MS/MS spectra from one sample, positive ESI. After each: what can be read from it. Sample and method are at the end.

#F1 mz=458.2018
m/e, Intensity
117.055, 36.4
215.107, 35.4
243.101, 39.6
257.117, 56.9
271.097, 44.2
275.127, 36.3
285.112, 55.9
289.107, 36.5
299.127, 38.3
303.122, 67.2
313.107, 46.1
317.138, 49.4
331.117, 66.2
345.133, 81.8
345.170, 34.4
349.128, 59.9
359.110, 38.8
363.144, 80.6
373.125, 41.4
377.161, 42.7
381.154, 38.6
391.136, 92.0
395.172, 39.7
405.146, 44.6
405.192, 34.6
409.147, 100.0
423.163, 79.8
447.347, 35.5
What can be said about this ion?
Likely formula C21H28O10 ([M+NH4]+, ion C21H32NO10+). Estimated probability 0.96. Observed at 6.6 min.
Annotated peaks: 117.055 C5H9O3+; 215.107 C14H15O2+; 243.101 C15H15O3+; 275.127 C16H19O4+; 299.127 C18H19O4+; 313.107 C18H17O5+; 317.138 C18H21O5+; 331.117 C18H19O6+; 345.133 C19H21O6+; 345.170 C20H25O5+; 349.128 C18H21O7+; 363.144 C19H23O7+ (loss of C2H9NO3); 377.161 C20H25O7+ (loss of CH7NO3); 381.154 C19H25O8+ (loss of C2H7NO2); 395.172 C20H27O8+ (loss of CH5NO2)

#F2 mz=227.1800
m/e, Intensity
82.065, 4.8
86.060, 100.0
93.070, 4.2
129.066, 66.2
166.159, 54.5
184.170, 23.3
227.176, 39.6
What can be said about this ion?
Formula: undetermined. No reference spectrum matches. Observed at 6.6 min.

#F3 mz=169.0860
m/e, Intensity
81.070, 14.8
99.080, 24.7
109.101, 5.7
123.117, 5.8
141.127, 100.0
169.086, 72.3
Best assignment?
Ion formula C9H13O3+; adduct and structure open. Observed at 6.6 min.

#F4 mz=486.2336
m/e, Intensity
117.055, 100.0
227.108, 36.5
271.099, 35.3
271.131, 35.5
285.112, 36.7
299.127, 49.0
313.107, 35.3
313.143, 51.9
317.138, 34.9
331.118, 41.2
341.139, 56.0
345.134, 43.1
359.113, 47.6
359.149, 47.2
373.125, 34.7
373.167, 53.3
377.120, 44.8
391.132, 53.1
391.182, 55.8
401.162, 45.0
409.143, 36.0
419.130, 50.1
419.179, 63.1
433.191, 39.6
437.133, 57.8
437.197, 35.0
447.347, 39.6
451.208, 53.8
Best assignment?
Ion formula C23H36NO10+; adduct and structure open. Observed at 6.6 min.

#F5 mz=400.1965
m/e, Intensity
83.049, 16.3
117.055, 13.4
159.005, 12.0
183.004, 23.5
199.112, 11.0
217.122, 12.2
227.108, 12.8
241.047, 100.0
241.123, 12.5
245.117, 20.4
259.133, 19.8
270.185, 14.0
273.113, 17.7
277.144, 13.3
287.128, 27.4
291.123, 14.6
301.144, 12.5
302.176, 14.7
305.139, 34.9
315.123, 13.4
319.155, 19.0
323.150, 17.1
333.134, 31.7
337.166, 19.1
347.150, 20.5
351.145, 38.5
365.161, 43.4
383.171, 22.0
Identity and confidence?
Likely formula C19H26O8 ([M+NH4]+, ion C19H30NO8+). Estimated probability 0.94. Observed at 6.6 min.
Annotated peaks: 83.049 C5H7O+; 117.055 C5H9O3+; 199.112 C14H15O+; 217.122 C14H17O2+; 241.123 C16H17O2+; 259.133 C16H19O3+; 270.185 C18H24NO+; 273.113 C16H17O4+; 277.144 C16H21O4+; 287.128 C17H19O4+; 291.123 C16H19O5+; 301.144 C18H21O4+ (loss of CH9NO4); 302.176 C18H24NO3+ (loss of CH6O5); 305.139 C17H21O5+ (loss of C2H9NO3); 315.123 C18H19O5+ (loss of CH11NO3); 319.155 C18H23O5+ (loss of CH7NO3); 323.150 C17H23O6+ (loss of C2H7NO2); 333.134 C18H21O6+ (loss of CH9NO2); 337.166 C18H25O6+ (loss of CH5NO2); 347.150 C19H23O6+ (loss of 2 H2O + NH3); 351.145 C18H23O7+ (loss of CH7NO); 365.161 C19H25O7+ (loss of H2O + NH3); 383.171 C19H27O8+ (loss of NH3)

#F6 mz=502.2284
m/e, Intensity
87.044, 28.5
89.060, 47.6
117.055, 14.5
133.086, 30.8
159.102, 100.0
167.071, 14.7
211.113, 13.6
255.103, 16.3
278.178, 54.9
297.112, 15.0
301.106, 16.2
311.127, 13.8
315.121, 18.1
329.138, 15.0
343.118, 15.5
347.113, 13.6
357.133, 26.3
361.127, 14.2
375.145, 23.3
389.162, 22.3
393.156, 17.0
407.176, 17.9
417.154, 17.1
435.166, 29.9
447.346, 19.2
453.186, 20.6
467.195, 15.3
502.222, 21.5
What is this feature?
Best ion formula, uncertain: C23H36NO11+. This ion alone may not settle the call. Estimated probability 0.81. Observed at 6.6 min.
Annotated peaks: 87.044 C4H7O2+; 89.060 C4H9O2+; 117.055 C5H9O3+; 133.086 C6H13O3+; 159.102 C8H15O3+; 167.071 C9H11O3+; 255.103 C16H15O3+; 357.133 C20H21O6+; 375.145 C20H23O7+; 393.156 C20H25O8+; 417.154 C22H25O8+ (loss of CH11NO3); 435.166 C22H27O9+ (loss of CH9NO2)

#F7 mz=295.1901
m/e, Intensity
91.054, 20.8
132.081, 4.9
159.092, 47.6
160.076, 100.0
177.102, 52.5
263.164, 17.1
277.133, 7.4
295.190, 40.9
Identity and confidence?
Ion formula C17H27O4+; adduct and structure open. This scan alone may not settle the call. Some main peaks are unassigned, so the spectrum may be mixed. Observed at 6.7 min.

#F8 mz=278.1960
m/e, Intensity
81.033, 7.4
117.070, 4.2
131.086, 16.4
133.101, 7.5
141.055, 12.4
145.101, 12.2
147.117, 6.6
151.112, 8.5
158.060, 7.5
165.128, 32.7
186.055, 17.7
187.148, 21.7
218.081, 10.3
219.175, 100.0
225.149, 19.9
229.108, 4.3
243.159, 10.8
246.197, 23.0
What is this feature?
Ion formula C13H28NO5+; adduct and structure open. This scan alone may not settle the call. Some main peaks are unassigned, so the spectrum may be mixed. Observed at 6.7 min.

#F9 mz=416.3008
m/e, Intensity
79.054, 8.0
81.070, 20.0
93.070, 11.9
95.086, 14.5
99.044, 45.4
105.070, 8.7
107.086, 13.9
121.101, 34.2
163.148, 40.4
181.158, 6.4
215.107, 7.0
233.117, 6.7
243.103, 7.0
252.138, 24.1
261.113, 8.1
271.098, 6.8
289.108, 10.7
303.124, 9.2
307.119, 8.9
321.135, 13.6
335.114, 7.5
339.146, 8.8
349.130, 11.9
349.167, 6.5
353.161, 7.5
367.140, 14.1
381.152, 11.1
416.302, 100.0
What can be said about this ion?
Best ion formula, uncertain: C22H42NO6+. Estimated probability 0.88. Observed at 6.7 min.
Annotated peaks: 79.054 C6H7+; 81.070 C6H9+; 93.070 C7H9+; 95.086 C7H11+; 99.044 C5H7O2+; 105.070 C8H9+; 107.086 C8H11+; 121.101 C9H13+; 163.148 C12H19+; 181.158 C12H21O+; 215.107 C14H15O2+; 416.302 precursor

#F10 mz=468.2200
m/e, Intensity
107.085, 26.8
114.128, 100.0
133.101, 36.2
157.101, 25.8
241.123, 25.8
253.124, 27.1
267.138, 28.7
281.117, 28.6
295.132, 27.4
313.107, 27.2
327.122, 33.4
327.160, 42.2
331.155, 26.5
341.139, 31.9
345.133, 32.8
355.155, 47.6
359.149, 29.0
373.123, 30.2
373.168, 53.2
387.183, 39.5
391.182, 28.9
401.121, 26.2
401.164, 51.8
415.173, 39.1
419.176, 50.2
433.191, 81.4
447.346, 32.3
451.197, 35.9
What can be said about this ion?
Low-mass fragments fit 157.101 C12H13+, 133.101 C10H13+, 114.128 C7H16N+, 107.085 C8H11+. Formula: undetermined. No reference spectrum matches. Observed at 6.7 min.

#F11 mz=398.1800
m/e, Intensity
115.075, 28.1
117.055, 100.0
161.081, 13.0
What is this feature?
Likely formula C19H24O8 ([M+NH4]+, ion C19H28NO8+). This scan alone may not settle the call. Estimated probability 0.77. Observed at 6.7 min.
Annotated peaks: 115.075 C6H11O2+; 117.055 C5H9O3+; 161.081 C7H13O4+

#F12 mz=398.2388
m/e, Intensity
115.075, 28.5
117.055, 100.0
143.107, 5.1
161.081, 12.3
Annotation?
Tentatively C=COCCOCCOCCOCCOCCOCCOCC(=O)OC (C17H32O9, [M+NH4]+). Estimated probability 0.51. Observed at 6.7 min.
Annotated peaks: 115.075 C6H11O2+; 117.055 C5H9O3+; 143.107 C8H15O2+; 161.081 C7H13O4+
Structure candidates for C17H32O9 [M+NH4]+, most likely first: C=COCCOCCOCCOCCOCCOCCOCC(=O)OC 51%; CCCC(=O)OCCOCCOCCOCCOCCOCC(=O)OC 5%; COC(=O)COCCOCCOCCOCCOCC(=O)OC(C)(C)C 4%; C=COCCOCCOCCOCCOCCOCCOCCC(=O)O 3%; other 37%

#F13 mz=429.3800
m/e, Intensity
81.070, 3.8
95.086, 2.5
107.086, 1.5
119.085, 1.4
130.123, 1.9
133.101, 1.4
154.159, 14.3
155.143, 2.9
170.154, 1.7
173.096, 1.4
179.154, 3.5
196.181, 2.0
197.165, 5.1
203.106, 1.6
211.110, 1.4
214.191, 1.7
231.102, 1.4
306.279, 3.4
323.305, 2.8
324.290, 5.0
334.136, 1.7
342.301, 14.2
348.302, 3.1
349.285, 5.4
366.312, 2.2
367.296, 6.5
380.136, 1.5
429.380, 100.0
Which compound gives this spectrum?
Low-mass fragments fit 155.143 C10H19O+, 154.159 C10H20N+, 133.101 C10H13+, 130.123 C7H16NO+, 119.085 C9H11+, 107.086 C8H11+, 95.086 C7H11+, 81.070 C6H9+. Formula candidates: C23H49N4O3+ 0.09. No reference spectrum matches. Observed at 6.7 min.

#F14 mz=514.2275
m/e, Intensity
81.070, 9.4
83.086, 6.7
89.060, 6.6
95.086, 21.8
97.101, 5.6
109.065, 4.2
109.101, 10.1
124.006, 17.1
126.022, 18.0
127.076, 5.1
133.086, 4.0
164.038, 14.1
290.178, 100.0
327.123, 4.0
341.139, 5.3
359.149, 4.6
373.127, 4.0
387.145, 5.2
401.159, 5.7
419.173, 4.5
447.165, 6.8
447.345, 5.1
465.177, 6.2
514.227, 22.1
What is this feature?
Best ion formula, uncertain: C24H36NO11+. This scan alone may not settle the call. Observed at 6.8 min.

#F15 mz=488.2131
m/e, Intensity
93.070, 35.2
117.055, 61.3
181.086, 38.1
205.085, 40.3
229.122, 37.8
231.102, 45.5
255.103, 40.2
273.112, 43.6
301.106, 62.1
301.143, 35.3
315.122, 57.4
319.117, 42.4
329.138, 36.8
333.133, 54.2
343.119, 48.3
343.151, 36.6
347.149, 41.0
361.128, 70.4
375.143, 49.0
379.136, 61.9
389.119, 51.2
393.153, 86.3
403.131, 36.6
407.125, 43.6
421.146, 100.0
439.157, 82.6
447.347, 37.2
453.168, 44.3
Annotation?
Best ion formula, uncertain: C22H34NO11+. Estimated probability 0.78. Observed at 6.8 min.
Annotated peaks: 93.070 C7H9+; 117.055 C5H9O3+; 181.086 C10H13O3+; 205.085 C12H13O3+; 229.122 C15H17O2+; 231.102 C14H15O3+; 255.103 C16H15O3+; 329.138 C19H21O5+; 343.119 C19H19O6+; 347.149 C19H23O6+; 361.128 C19H21O7+; 375.143 C20H23O7+; 393.153 C20H25O8+ (loss of C2H9NO3)

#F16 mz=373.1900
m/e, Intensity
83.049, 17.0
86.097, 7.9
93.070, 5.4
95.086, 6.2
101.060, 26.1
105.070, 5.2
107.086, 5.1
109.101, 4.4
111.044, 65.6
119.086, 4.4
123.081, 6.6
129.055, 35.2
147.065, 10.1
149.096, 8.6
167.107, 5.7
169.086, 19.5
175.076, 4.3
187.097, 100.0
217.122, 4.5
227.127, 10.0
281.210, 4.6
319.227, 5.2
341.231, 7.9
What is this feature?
The ion at 187.097 would be the monomer if this is a proton-bound dimer. Low-mass fragments fit 149.096 C10H13O+, 147.065 C6H11O4+, 129.055 C6H9O3+, 123.081 C8H11O+, 111.044 C6H7O2+, 107.086 C8H11+, 105.070 C8H9+, 101.060 C5H9O2+, 95.086 C7H11+, 93.070 C7H9+, 86.097 C5H12N+, 83.049 C5H7O+. Formula: undetermined. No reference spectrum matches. Observed at 6.8 min.

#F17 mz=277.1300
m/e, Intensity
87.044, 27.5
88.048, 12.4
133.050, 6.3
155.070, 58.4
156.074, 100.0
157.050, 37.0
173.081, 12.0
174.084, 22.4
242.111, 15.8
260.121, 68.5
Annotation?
Best ion formula, uncertain: C12H21O7+. Some main peaks are unassigned, so the spectrum may be mixed. Observed at 6.8 min.

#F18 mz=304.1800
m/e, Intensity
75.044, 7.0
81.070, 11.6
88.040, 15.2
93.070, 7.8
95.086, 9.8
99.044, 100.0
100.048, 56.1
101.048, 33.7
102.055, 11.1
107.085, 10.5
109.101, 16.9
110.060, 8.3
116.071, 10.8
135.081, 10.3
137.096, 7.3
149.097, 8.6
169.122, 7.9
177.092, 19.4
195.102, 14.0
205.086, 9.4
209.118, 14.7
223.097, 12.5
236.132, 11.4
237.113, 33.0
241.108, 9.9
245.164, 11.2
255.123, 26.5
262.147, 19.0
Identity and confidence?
Low-mass fragments fit 169.122 C10H17O2+, 137.096 C9H13O+, 116.071 C5H10NO2+, 110.060 C6H8NO+, 109.101 C8H13+, 107.085 C8H11+, 102.055 C4H8NO2+, 99.044 C5H7O2+, 95.086 C7H11+, 93.070 C7H9+, 88.040 C3H6NO2+, 81.070 C6H9+, 75.044 C3H7O2+. Formula: undetermined. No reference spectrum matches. Observed at 6.9 min.

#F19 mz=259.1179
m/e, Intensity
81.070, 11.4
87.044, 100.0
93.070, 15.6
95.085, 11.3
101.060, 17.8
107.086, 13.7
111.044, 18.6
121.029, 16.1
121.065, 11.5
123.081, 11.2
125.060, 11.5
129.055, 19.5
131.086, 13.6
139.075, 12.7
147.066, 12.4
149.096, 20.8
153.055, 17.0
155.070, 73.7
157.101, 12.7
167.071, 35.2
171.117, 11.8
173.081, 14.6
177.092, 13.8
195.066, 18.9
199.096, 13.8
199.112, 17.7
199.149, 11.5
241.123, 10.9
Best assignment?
Likely formula C12H18O6 ([M+H]+, ion C12H19O6+). Estimated probability 0.85. Observed at 6.9 min.
Annotated peaks: 81.070 C6H9+; 87.044 C4H7O2+; 93.070 C7H9+; 95.085 C7H11+; 101.060 C5H9O2+; 107.086 C8H11+; 111.044 C6H7O2+; 121.029 C7H5O2+; 121.065 C8H9O+; 123.081 C8H11O+; 125.060 C7H9O2+; 129.055 C6H9O3+; 131.086 C10H11+; 139.075 C8H11O2+; 147.066 C6H11O4+; 149.096 C10H13O+; 153.055 C8H9O3+; 155.070 C8H11O3+; 167.071 C9H11O3+ (loss of C3H8O3); 173.081 C8H13O4+ (loss of C4H6O2); 177.092 C11H13O2+ (loss of CH6O4); 195.066 C10H11O4+ (loss of C2H8O2); 199.096 C10H15O4+ (loss of C2H4O2)

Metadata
Source given for the study: environmental samples
Instrument: Q Exactive
Material: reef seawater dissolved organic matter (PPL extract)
Setting: coral reef, Moorea
Extract: solid-phase extraction (PPL)
Project: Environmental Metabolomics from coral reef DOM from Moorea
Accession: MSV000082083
